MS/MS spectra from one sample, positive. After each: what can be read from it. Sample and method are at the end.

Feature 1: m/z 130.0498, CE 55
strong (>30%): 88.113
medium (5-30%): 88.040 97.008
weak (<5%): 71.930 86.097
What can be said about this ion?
By mass alone: 88.040 C3H6NO2+. The spectrum may be mixed. Eluted at 1.5 min.

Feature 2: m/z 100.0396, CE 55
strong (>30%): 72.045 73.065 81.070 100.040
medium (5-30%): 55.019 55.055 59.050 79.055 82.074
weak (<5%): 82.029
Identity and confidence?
Mass differences fit CO to 72.045, CH3NO to 55.019. Eluted at 1.2 min.

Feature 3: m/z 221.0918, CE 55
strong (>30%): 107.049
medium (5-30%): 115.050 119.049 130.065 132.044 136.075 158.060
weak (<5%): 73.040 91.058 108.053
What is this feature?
[M+H]+ of C11H12N2O3; a weak lead is O=C1CNC(=O)C(Cc2ccc(O)cc2)N1 or something close to it. Eluted at 1.4 min.
Candidates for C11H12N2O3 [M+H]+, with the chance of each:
O=C1CNC(=O)C(Cc2ccc(O)cc2)N1, p=69%
5-[(4-hydroxyphenyl)methyl]-1,3-diazinane-2,4-dione, O=C1NCC(Cc2ccc(O)cc2)C(=O)N1, p=3%
something else, p=28%
Peak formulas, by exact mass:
158.060: C10H8NO+ (loss of CH5NO2)
136.075: C8H10NO+ (loss of C3H3NO2)
132.044: C8H6NO+ (loss of C3H7NO2)
130.065: C9H8N+ (loss of C2H5NO3)
119.049: C8H7O+ (loss of C3H6N2O2)
115.050: C4H7N2O2+ (loss of C7H6O)
107.049: C7H7O+ (loss of C4H6N2O2)

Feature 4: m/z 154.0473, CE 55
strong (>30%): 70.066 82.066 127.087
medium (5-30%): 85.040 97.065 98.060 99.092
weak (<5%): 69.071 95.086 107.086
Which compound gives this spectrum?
Ion formula probably C5H9NNaO3+. Eluted at 1.2 min.
Peak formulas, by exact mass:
70.066: C4H8N+ (loss of CHNaO3)

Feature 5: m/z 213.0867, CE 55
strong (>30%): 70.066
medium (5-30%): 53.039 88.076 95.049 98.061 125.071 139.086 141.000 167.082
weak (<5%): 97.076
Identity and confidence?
Mass differences fit C2H2O3 to 139.086. By mass alone: 167.082 C8H11N2O2+, 139.086 C7H11N2O+, 125.071 C6H9N2O+, 98.061 C5H8NO+, 95.049 C6H7O+, 88.076 C4H10NO+. Eluted at 1.4 min.

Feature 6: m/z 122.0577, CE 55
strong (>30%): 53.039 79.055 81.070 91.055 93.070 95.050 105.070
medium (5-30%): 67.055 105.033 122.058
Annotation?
Ion formula probably C5H9NNaO+. Another ion of the same compound would help confirm this. Some main peaks are unassigned, so the spectrum may be mixed. Eluted at 1.5 min.

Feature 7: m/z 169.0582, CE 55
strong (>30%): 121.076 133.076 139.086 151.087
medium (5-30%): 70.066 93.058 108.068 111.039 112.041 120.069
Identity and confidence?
Ion formula C5H10N2NaO3+; adduct and structure open. Another ion of the same compound would help confirm this. Some main peaks are unassigned, so the spectrum may be mixed. Eluted at 1.2 min.

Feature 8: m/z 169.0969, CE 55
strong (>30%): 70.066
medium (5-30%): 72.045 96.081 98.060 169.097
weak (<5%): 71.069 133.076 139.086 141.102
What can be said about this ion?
[M+H]+ of C8H12N2O2, probably Cyclo(-Ala-Pro), CC1N=C(O)C2CCCN2C1=O. Eluted at 1.3 min.
Candidates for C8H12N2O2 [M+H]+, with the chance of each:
Cyclo(-Ala-Pro), CC1N=C(O)C2CCCN2C1=O, p=70%
something else, p=30%
Peak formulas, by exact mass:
169.097: C8H13N2O2+ (precursor)
98.060: C5H8NO+ (loss of C3H5NO)
96.081: C6H10N+ (loss of C2H3NO2)
72.045: C3H6NO+ (loss of C5H7NO)
70.066: C4H8N+ pyrrolinium (proline/pyrrolidine immonium)

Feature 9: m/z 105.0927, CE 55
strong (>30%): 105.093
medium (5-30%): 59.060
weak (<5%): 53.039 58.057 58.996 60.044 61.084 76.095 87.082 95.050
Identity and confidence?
Mass differences fit H2O to 87.082. Eluted at 1.5 min.

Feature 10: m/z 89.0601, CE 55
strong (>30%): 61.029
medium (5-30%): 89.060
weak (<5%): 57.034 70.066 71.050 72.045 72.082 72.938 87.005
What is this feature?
C4H9O2+; most likely C4H8O2 as [M+H]+. No structure assigned. Eluted at 1.4 min.
Candidates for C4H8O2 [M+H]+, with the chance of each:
Ethyl acetate, CCOC(C)=O, p=41%
2-methoxy-3-methyloxirane, COC1OC1C, p=5%
2-methyloxetan-2-ol, CC1(O)CCO1, p=4%
something else, p=50%
Peak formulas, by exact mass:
89.060: C4H9O2+ (precursor)
71.050: C4H7O+ (loss of H2O)
61.029: C2H5O2+ (loss of C2H4)

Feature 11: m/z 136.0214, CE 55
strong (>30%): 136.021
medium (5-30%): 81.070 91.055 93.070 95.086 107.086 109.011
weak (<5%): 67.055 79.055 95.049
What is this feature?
Ion formula probably C7H6NS+. Eluted at 1.4 min.

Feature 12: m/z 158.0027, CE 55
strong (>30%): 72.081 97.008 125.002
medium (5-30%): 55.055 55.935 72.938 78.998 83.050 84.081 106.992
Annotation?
Unknown. Eluted at 1.3 min.

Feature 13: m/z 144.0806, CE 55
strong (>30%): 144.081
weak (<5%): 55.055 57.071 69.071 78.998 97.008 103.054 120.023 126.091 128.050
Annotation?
Ion formula C10H10N+; adduct and structure open. Eluted at 1.5 min.

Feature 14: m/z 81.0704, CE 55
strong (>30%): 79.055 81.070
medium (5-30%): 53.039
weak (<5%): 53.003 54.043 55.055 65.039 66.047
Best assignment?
Mass differences fit C2H4 to 53.039. By mass alone: 79.055 C6H7+. Eluted at 1.3 min.

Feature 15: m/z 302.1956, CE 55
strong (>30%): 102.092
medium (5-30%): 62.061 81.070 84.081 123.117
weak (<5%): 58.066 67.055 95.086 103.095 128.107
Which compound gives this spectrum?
[M+H]+ of C15H27NO5; best candidate, uncertain: CC1(C)CC(OC(=O)CCC(=O)O)CC(C)(C)N1CCO. Eluted at 1.4 min.
Candidates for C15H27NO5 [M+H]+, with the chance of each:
CC1(C)CC(OC(=O)CCC(=O)O)CC(C)(C)N1CCO, p=64%
CC1(C)CC(O)CC(C)(C)N1CCOC(=O)CCC(=O)O, p=5%
CCON1C(C)(C)CC(OC(=O)CCC(=O)O)CC1(C)C, p=4%
CC(O)N1C(C)(C)CC(OC(=O)CCC(=O)O)CC1(C)C, p=3%
something else, p=24%
Peak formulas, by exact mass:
123.117: C9H15+ (loss of C6H13NO5)
102.092: C5H12NO+
84.081: C5H10N+
81.070: C6H9+
62.061: C2H8NO+

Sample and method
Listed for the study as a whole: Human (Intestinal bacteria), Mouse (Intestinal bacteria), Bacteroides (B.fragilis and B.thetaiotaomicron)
Instrument: Thermo Q-Exactive HF
Study design: Stable isotope-resolved metabolomics of polyamine biosynthesis by gut microbes. Fecal microbes from healthy humans and mice, and single Bacteroides strains, were incubated anaerobically with 13C-labelled inulin. Human and mouse microbiomes are compared.
Preparation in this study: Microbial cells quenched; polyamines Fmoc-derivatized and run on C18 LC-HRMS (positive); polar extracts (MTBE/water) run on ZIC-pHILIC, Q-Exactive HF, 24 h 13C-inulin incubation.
Method: Fmoc-derivatization-LC-HRMS
Material: culture medium supernatant
Time: 24 h
Treatment: 13C-labelled inulin tracer
Data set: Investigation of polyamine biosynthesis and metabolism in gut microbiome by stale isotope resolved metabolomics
